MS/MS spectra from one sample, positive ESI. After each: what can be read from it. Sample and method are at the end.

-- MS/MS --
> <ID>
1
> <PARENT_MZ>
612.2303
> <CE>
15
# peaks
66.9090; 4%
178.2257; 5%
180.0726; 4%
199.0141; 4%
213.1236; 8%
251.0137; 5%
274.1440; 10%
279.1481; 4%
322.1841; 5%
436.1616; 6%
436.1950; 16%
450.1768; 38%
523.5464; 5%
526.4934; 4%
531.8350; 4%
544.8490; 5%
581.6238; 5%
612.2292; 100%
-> Ion C28H38NO14+, likely [M+H]+ of C28H37NO14; structure open. This scan alone may not settle the call. (p = 0.90).

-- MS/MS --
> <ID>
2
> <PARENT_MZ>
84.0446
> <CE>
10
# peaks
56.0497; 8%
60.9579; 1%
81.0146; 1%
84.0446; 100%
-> Ion C4H6NO+, likely [M+H]+ of C4H5NO; structure open. (p = 0.85).

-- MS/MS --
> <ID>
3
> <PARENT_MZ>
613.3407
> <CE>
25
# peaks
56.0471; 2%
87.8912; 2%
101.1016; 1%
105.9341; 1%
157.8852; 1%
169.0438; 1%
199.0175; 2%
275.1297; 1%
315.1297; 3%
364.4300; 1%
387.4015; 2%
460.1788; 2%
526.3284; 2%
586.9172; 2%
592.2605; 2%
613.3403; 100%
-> Ion formula probably C26H54NaO14+. This ion alone may not settle the call.

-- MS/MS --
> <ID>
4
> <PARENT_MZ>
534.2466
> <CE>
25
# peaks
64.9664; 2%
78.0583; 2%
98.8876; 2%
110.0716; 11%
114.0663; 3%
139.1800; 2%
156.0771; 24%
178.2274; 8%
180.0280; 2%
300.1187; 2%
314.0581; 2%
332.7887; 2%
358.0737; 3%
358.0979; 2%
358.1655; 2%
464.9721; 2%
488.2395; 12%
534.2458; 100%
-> Candidate ion formulas, none certain: C27H40N3O4S2+, score 0.23. Low-mass fragments fit 156.0771 C6H10N3O2+, 114.0663 C4H8N3O+, 110.0716 C5H8N3+.

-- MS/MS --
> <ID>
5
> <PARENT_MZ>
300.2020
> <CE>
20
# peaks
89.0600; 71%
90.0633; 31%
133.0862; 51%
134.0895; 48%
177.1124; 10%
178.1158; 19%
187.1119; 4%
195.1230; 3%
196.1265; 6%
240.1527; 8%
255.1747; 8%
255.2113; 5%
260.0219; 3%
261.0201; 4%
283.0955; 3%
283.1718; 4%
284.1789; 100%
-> Composition C12H30NO7+; not identified further. Some main peaks are unassigned, so the spectrum may be mixed.

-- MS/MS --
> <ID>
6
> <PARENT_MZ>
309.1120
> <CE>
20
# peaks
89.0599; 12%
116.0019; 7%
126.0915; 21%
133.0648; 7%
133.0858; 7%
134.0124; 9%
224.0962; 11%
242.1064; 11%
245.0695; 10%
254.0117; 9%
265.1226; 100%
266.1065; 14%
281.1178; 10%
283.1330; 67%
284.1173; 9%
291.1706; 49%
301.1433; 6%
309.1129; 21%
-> Reads as calcium adduct ion (CaC13H21N2O4+). (p = 0.54).

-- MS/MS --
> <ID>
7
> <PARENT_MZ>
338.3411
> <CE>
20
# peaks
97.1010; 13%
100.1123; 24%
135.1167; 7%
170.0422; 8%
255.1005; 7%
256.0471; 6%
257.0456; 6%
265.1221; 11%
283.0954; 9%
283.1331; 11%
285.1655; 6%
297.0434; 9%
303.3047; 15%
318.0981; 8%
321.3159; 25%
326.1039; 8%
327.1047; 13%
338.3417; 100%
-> Candidate ion formulas, none certain: C22H44NO+, score 0.56. Top candidate: [M+H]+ of C22H43NO. Assuming C22H44NO+: peaks explained: 321.3159 C22H41O+, 303.3047 C22H39+, 135.1167 C10H15+, 100.1123 C6H14N+, 97.1010 C7H13+. Losses from the precursor: NH3 to 321.3159, H2O + NH3 to 303.3047.

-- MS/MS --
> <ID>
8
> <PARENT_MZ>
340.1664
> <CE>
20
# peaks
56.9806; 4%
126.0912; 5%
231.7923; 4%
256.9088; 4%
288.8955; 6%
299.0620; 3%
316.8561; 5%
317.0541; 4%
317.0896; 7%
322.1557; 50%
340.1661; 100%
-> Candidate ion formulas, none certain: C19H22N3O3+, score 0.59. Top candidate: [M+H]+ of C19H21N3O3. Assuming C19H22N3O3+: assigned ions: 322.1557 C19H20N3O2+, 126.0912 C7H12NO+. Losses from the precursor: H2O to 322.1557.

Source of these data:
Study organism: Homo sapiens
Study: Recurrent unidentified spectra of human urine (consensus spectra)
